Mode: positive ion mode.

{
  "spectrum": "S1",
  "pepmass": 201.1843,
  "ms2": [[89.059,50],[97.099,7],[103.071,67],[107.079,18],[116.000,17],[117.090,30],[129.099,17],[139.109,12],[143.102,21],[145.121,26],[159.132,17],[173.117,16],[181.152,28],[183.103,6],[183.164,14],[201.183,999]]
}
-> Losses from the precursor: C4H8 to 145.121. Fragments with one fitting formula: 89.059 C4H9O2+. tR 377 s.

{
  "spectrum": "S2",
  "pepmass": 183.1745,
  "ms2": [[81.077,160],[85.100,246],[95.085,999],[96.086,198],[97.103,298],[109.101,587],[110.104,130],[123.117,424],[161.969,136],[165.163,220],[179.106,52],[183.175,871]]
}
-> Tentatively Dodecanoic acid, CCCCCCCCCCCC(=O)O or a related isomer (C12H24O2, [M+H-H2O]+). tR 377 s.
Ranked candidates for C12H24O2 [M+H-H2O]+: Dodecanoic acid, CCCCCCCCCCCC(=O)O: 61%; none of these: 39%
Assigned peaks: 85.100 C6H13+ (C6H10O lost); 95.085 C7H11+ (C5H12O lost); 109.101 C8H13+ (C4H10O lost); 123.117 C9H15+ (C3H8O lost); 165.163 C12H21+ (H2O lost); 183.175 C12H23O+ precursor

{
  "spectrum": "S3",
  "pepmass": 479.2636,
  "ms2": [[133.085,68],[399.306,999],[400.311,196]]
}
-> Likely CCCCCCCCCCCCCOCCOCCOCCOCCOS(=O)(=O)O or a close isomer (C21H44O8S, [M+Na]+). Likely class: Organic sulfuric acids and derivatives. tR 377 s.
Ranked candidates for C21H44O8S [M+Na]+: CCCCCCCCCCCCCOCCOCCOCCOCCOS(=O)(=O)O: 75%; none of these: 25%
Assigned peaks: 133.085 C6H13O3+; 399.306 C21H44NaO5+ (SO3 lost)

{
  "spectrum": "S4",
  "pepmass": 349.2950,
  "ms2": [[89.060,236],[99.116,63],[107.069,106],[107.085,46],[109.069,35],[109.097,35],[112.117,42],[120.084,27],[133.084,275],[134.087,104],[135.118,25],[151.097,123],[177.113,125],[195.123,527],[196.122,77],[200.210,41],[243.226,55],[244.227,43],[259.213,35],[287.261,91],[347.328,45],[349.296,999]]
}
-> Likely formula C19H40O5 ([M+H]+, ion C19H41O5+). This scan alone may not settle the call. tR 379 s.
Ranked candidates for C19H40O5 [M+H]+: 2-[2-[2-(2-undecoxyethoxy)ethoxy]ethoxy]ethanol, CCCCCCCCCCCOCCOCCOCCOCCO: 30%; 2-[2-[2-[2-(3-methyldecoxy)ethoxy]ethoxy]ethoxy]ethanol, CCCCCCCC(C)CCOCCOCCOCCOCCO: 6%; 2-[2-[2-[2-(2-methyldecoxy)ethoxy]ethoxy]ethoxy]ethanol, CCCCCCCCC(C)COCCOCCOCCOCCO: 5%; 2-[2-[2-[2-(2-ethylnonoxy)ethoxy]ethoxy]ethoxy]ethanol, CCCCCCCC(CC)COCCOCCOCCOCCO: 3%; none of these: 56%
Assigned peaks: 99.116 C7H15+; 107.069 C4H11O3+; 107.085 C8H11+; 151.097 C6H15O4+; 195.123 C8H19O5+; 349.296 C19H41O5+ precursor

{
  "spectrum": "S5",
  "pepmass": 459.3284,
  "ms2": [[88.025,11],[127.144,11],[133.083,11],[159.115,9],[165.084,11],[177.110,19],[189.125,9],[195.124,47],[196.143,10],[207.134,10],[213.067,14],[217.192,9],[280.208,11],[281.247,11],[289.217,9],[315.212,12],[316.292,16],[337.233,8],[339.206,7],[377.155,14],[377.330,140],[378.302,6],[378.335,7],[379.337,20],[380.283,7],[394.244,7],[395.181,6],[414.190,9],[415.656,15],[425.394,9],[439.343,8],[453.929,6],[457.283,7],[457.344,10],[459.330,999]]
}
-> Best ion formula, uncertain: C23H48NaO7+. This ion alone may not settle the call. tR 379 s.

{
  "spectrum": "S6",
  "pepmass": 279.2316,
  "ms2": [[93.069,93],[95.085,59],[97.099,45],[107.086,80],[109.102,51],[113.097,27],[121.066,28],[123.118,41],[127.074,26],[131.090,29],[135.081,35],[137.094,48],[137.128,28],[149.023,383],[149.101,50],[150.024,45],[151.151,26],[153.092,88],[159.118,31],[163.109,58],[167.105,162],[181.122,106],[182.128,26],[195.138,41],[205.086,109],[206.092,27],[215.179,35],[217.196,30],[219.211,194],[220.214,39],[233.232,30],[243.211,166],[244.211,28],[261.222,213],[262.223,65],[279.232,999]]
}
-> Composition C18H31O2+; not identified further. tR 380 s.
Assigned peaks: 93.069 C7H9+; 95.085 C7H11+; 107.086 C8H11+; 109.102 C8H13+; 113.097 C7H13O+; 121.066 C8H9O+; 123.118 C9H15+; 127.074 C7H11O2+; 135.081 C9H11O+; 153.092 C9H13O2+; 167.105 C10H15O2+; 181.122 C11H17O2+ (C7H14 lost); 195.138 C12H19O2+ (C6H12 lost); 215.179 C16H23+ (C2H8O2 lost); 217.196 C16H25+ (C2H6O2 lost); 219.211 C16H27+ (C2H4O2 lost); 243.211 C18H27+ (2 H2O lost); 261.222 C18H29O+ (H2O lost); 279.232 C18H31O2+ precursor

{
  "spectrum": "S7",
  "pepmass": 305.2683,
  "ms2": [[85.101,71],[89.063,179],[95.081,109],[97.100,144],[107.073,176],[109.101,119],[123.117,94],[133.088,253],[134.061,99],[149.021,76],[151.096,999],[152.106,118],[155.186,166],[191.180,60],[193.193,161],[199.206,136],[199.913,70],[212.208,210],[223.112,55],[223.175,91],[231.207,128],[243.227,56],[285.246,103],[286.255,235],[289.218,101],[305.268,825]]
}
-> Likely formula C17H36O4 ([M+H]+, ion C17H37O4+). tR 380 s.

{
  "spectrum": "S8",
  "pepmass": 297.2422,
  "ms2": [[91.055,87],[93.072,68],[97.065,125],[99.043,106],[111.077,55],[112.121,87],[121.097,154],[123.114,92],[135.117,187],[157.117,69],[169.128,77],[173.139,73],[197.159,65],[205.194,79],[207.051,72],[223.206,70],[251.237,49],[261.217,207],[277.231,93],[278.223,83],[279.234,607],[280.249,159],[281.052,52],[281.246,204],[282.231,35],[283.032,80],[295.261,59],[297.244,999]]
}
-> Likely formula C18H32O3 ([M+H]+, ion C18H33O3+). tR 381 s.

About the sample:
Organism or sample type: Homo sapiens
Instrument: maXis
Study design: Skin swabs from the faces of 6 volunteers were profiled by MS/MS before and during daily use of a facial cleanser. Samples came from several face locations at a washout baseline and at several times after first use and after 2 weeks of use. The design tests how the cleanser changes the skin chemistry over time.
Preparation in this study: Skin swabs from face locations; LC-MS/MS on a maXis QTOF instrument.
Treatment: Colgate facial cleanser
Time: day 14, 24 hours after use
Material: facial skin swab
Study: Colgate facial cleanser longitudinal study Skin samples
Keywords: Facial cleanser, skin, temporal
Accession: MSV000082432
